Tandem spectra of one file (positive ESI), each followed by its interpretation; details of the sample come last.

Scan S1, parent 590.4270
m/z:85.1017, rel:204, assignment:C6H13+
m/z:87.0446, rel:145, assignment:C4H7O2+
m/z:89.0602, rel:999
m/z:121.0649, rel:270, assignment:C8H9O+
m/z:131.0704, rel:71, assignment:C6H11O3+
m/z:133.0860, rel:750
m/z:147.0804, rel:108, assignment:C10H11O+
m/z:165.0909, rel:207, assignment:C10H13O2+
m/z:177.1121, rel:222
m/z:209.1169, rel:75, assignment:C12H17O3+
m/z:247.2054, rel:246, assignment:C17H27O+
m/z:270.3151, rel:90, assignment:C18H40N+
m/z:291.2314, rel:384, assignment:C19H31O2+
m/z:292.2347, rel:90
m/z:335.2570, rel:66
m/z:447.2552, rel:80
m/z:573.3994, rel:153, assignment:C31H57O9+ (loss of NH3)
m/z:574.4037, rel:66
Interpretation: Tentatively CCCCCCCCCc1ccc(OCCOCCOCCOCCOCCOCCOCCOCCO)cc1 or a related isomer (C31H56O9, [M+NH4]+). Estimated probability 0.52. RT 5.4 min.
Chance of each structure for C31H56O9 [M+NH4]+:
  30% CCCCCCCCCc1ccc(OCCOCCOCCOCCOCCOCCOCCOCCO)cc1
  20% CCCCCCC(C)(C)c1ccc(OCCOCCOCCOCCOCCOCCOCCOCCO)cc1
  50% not listed

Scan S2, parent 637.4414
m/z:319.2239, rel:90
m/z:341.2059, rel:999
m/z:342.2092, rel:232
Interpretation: Tentative formulas, best first: C35H61N2O8+ 0.10. RT 5.4 min.

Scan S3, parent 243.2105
m/z:81.0704, rel:100, assignment:C6H9+
m/z:83.0861, rel:106, assignment:C6H11+
m/z:97.1016, rel:314, assignment:C7H13+
m/z:107.0858, rel:124, assignment:C8H11+
m/z:125.0962, rel:411
m/z:131.0855, rel:173, assignment:C10H11+
m/z:133.1013, rel:86
m/z:145.1012, rel:144, assignment:C11H13+ (loss of C7H14)
m/z:147.1167, rel:84, assignment:C11H15+ (loss of C7H12)
m/z:159.1167, rel:153, assignment:C12H15+ (loss of C6H12)
m/z:161.1325, rel:102, assignment:C12H17+ (loss of C6H10)
m/z:171.1017, rel:79
m/z:173.1323, rel:161, assignment:C13H17+ (loss of C5H10)
m/z:186.2215, rel:87
m/z:187.1481, rel:101, assignment:C14H19+ (loss of C4H8)
m/z:189.1120, rel:408
m/z:198.2215, rel:200
m/z:243.2106, rel:999, assignment:C18H27+ precursor
Interpretation: Ion formula probably C18H27+. Estimated probability 0.69. RT 5.4 min.
Chance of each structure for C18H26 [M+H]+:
  10% octadeca-8,10-dien-6,12-diyne, CCCCCC#CC=CC=CC#CCCCCC
  90% not listed

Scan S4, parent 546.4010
m/z:81.0705, rel:79, assignment:C6H9+
m/z:83.0861, rel:77, assignment:C6H11+
m/z:85.1017, rel:236, assignment:C6H13+
m/z:87.0445, rel:104, assignment:C4H7O2+
m/z:89.0602, rel:999
m/z:93.0703, rel:78, assignment:C7H9+
m/z:95.0860, rel:110, assignment:C7H11+
m/z:121.0650, rel:359, assignment:C8H9O+
m/z:133.0860, rel:708
m/z:147.0804, rel:109, assignment:C10H11O+
m/z:165.0909, rel:231, assignment:C10H13O2+
m/z:177.1122, rel:207
m/z:209.1171, rel:131, assignment:C12H17O3+
m/z:247.2054, rel:249, assignment:C17H27O+
m/z:291.2314, rel:315, assignment:C19H31O2+
m/z:403.2325, rel:179, assignment:C20H35O8+
m/z:529.3735, rel:190, assignment:C29H53O8+ (loss of NH3)
m/z:530.3776, rel:84
Interpretation: Tentatively CCCCCCCCCc1ccc(OCCOCCOCCOCCOCCOCCOCCO)cc1 or a related isomer (C29H52O8, [M+NH4]+). Estimated probability 0.52. RT 5.4 min.
Chance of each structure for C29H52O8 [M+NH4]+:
  22% CCCCCCCCCc1ccc(OCCOCCOCCOCCOCCOCCOCCO)cc1
  18% CCCCCCC(C)(C)c1ccc(OCCOCCOCCOCCOCCOCCOCCO)cc1
  60% not listed

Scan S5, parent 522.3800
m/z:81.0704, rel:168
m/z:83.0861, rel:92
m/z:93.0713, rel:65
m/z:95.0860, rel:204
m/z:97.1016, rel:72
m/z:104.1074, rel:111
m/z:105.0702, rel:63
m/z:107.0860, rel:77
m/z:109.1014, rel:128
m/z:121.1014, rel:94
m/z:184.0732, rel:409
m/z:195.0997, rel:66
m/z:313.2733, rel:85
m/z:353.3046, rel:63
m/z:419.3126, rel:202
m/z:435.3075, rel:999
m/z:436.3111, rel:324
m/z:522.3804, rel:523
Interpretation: Fragments with one fitting formula: 109.1014 C8H13+, 107.0860 C8H11+, 105.0702 C8H9+, 104.1074 C5H14NO+, 97.1016 C7H13+, 95.0860 C7H11+, 83.0861 C6H11+, 81.0704 C6H9+. RT 5.3 min.

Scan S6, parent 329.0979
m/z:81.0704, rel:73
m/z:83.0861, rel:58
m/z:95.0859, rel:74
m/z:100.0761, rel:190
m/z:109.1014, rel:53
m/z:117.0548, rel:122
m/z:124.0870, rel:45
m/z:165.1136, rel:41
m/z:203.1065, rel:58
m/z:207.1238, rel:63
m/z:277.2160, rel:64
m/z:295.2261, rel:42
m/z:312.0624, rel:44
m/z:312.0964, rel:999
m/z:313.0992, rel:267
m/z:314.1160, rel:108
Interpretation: Fragments with one fitting formula: 117.0548 C5H9O3+, 109.1014 C8H13+, 95.0859 C7H11+, 83.0861 C6H11+, 81.0704 C6H9+. Tentative formulas, best first: C13H17N2O8+ 0.31. RT 5.3 min.

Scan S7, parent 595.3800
m/z:81.0705, rel:40, assignment:C6H9+
m/z:93.0704, rel:24, assignment:C7H9+
m/z:95.0870, rel:50
m/z:97.1016, rel:19, assignment:C7H13+
m/z:107.0859, rel:31, assignment:C8H11+
m/z:109.1015, rel:38, assignment:C8H13+
m/z:119.0871, rel:21
m/z:121.1028, rel:35
m/z:133.1029, rel:25
m/z:135.1171, rel:27
m/z:145.1014, rel:21, assignment:C11H13+
m/z:171.1167, rel:36, assignment:C13H15+
m/z:173.1347, rel:28
m/z:251.1799, rel:19, assignment:C19H23+
m/z:253.1952, rel:26, assignment:C19H25+
m/z:319.2243, rel:127, assignment:C18H32NaO3+
m/z:517.3693, rel:19
m/z:595.3816, rel:999, assignment:C31H56NaO9+ precursor
Interpretation: Tentatively CCCCCCCCCc1ccc(OCCOCCOCCOCCOCCOCCOCCOCCO)cc1 or a related isomer (C31H56O9, [M+Na]+). This ion alone may not settle the call. Estimated probability 0.51. RT 5.4 min.

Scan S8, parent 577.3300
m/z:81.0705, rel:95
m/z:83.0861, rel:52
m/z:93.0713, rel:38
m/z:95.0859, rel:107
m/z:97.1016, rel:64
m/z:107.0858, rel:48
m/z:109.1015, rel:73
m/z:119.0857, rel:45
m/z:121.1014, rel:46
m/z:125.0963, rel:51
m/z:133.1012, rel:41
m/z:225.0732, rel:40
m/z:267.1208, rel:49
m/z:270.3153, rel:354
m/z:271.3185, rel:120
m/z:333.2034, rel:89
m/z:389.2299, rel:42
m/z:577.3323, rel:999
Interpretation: Fragments with one fitting formula: 119.0857 C9H11+, 109.1015 C8H13+, 107.0858 C8H11+, 97.1016 C7H13+, 95.0859 C7H11+, 83.0861 C6H11+, 81.0705 C6H9+. RT 5.3 min.

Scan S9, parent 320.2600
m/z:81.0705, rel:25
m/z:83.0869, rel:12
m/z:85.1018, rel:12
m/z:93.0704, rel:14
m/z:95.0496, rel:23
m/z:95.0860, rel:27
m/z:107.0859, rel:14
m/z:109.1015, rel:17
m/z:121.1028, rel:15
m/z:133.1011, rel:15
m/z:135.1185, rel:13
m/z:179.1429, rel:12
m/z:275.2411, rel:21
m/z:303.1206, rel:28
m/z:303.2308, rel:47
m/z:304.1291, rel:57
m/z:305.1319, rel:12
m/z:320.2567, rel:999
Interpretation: Fragments with one fitting formula: 109.1015 C8H13+, 107.0859 C8H11+, 95.0860 C7H11+, 93.0704 C7H9+, 85.1018 C6H13+, 81.0705 C6H9+. RT 5.3 min.

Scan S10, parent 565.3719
m/z:81.0705, rel:30, assignment:C6H9+
m/z:83.0860, rel:16, assignment:C6H11+
m/z:95.0859, rel:27, assignment:C7H11+
m/z:107.0859, rel:18, assignment:C8H11+
m/z:109.1014, rel:22, assignment:C8H13+
m/z:121.1028, rel:18
m/z:125.0962, rel:17, assignment:C8H13O+
m/z:133.1029, rel:17
m/z:211.0939, rel:97, assignment:C9H16NaO4+
m/z:267.1197, rel:53, assignment:C12H20NaO5+
m/z:321.2397, rel:34, assignment:C18H34NaO3+
m/z:337.2790, rel:19
m/z:377.2656, rel:37, assignment:C21H38NaO4+
m/z:437.2137, rel:18, assignment:C21H34NaO8+
m/z:547.3600, rel:206, assignment:C30H52NaO7+ (loss of H2O)
m/z:548.3639, rel:87
m/z:549.3621, rel:20
m/z:565.3713, rel:999, assignment:C30H54NaO8+ precursor
Interpretation: Ion formula probably C30H54NaO8+. Estimated probability 0.70. RT 5.4 min.

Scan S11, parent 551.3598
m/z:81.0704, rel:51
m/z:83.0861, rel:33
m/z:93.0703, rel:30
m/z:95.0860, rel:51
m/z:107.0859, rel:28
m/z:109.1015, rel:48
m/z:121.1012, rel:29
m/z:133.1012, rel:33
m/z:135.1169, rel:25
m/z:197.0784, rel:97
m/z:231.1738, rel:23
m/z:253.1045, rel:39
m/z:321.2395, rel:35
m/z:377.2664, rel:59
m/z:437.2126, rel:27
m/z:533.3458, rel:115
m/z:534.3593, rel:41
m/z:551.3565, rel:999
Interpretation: Fragments with one fitting formula: 109.1015 C8H13+, 107.0859 C8H11+, 95.0860 C7H11+, 93.0703 C7H9+, 83.0861 C6H11+, 81.0704 C6H9+. RT 5.3 min.

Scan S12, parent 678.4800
m/z:85.1017, rel:209, assignment:C6H13+
m/z:87.0446, rel:212, assignment:C4H7O2+
m/z:89.0602, rel:999, assignment:C4H9O2+
m/z:93.0704, rel:78, assignment:C7H9+
m/z:95.0860, rel:101, assignment:C7H11+
m/z:121.0650, rel:178, assignment:C8H9O+
m/z:131.0704, rel:90, assignment:C6H11O3+
m/z:133.0860, rel:712
m/z:147.0806, rel:127, assignment:C10H11O+
m/z:149.0980, rel:100
m/z:165.0910, rel:108, assignment:C10H13O2+
m/z:177.1123, rel:199, assignment:C8H17O4+
m/z:247.2054, rel:256, assignment:C17H27O+
m/z:291.2311, rel:311, assignment:C19H31O2+
m/z:319.2240, rel:114
m/z:383.2227, rel:112
m/z:661.4563, rel:80, assignment:C35H65O11+ (loss of NH3)
m/z:678.4810, rel:236, assignment:C35H68NO11+ precursor
Interpretation: Tentatively CCCCCCCCCc1ccc(OCCOCCOCCOCCOCCOCCOCCOCCOCCOCCO)cc1 or a related isomer (C35H64O11, [M+NH4]+). Estimated probability 0.52. RT 5.4 min.
Chance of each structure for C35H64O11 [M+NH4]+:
  17% CCCCCCCCCc1ccc(OCCOCCOCCOCCOCCOCCOCCOCCOCCOCCO)cc1
  14% CCCCCCC(C)(C)c1ccc(OCCOCCOCCOCCOCCOCCOCCOCCOCCOCCO)cc1
  6% CC(C)CC(C)CC(C)c1ccc(OCCOCCOCCOCCOCCOCCOCCOCCOCCOCCO)cc1
  63% not listed

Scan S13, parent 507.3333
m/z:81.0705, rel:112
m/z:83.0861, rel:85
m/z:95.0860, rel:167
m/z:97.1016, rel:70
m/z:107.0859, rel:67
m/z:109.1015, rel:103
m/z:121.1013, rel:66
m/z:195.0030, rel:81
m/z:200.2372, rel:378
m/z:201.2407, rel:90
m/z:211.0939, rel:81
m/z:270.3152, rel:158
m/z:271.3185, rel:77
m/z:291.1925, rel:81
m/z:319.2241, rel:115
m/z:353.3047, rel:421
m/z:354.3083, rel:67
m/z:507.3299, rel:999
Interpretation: Fragments with one fitting formula: 109.1015 C8H13+, 107.0859 C8H11+, 97.1016 C7H13+, 95.0860 C7H11+, 83.0861 C6H11+, 81.0705 C6H9+. RT 5.3 min.

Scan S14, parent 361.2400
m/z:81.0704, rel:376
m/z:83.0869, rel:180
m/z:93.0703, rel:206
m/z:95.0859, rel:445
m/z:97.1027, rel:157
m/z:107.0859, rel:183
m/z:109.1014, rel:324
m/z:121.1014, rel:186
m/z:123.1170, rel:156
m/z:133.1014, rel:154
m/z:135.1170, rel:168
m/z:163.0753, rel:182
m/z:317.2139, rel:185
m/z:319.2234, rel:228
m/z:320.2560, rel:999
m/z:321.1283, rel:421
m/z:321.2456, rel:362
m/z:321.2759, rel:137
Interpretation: Fragments with one fitting formula: 123.1170 C9H15+, 109.1014 C8H13+, 107.0859 C8H11+, 95.0859 C7H11+, 93.0703 C7H9+, 81.0704 C6H9+. RT 5.3 min.

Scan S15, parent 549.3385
m/z:81.0705, rel:16, assignment:C6H9+
m/z:83.0861, rel:19, assignment:C6H11+
m/z:93.0704, rel:9, assignment:C7H9+
m/z:95.0860, rel:19, assignment:C7H11+
m/z:109.1015, rel:16, assignment:C8H13+
m/z:111.0807, rel:10, assignment:C7H11O+
m/z:121.1014, rel:12
m/z:135.1168, rel:10
m/z:175.0964, rel:17, assignment:C8H15O4+
m/z:184.0733, rel:13
m/z:197.0784, rel:29, assignment:C8H14NaO4+
m/z:231.1222, rel:12
m/z:253.1046, rel:29, assignment:C11H18NaO5+
m/z:319.2241, rel:170, assignment:C18H32NaO3+
m/z:320.2275, rel:42
m/z:375.2504, rel:110, assignment:C21H36NaO4+
m/z:376.2539, rel:31
m/z:549.3395, rel:999, assignment:C29H50NaO8+ precursor
Interpretation: Ion formula probably C29H50NaO8+. This ion alone may not settle the call. Estimated probability 0.75. RT 5.4 min.

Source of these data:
Source given for the study: Homo sapiens
Instrument: Q Exactive
Preparation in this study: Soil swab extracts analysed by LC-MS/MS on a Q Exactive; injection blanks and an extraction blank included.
Health: post rupture
Time: 14 days since placement
Material: soil beneath corpse left hip
Setting: pine forest
Treatment: corpse decomposition
Dataset: Soil from Forensics Body Decomposition Project
Accession: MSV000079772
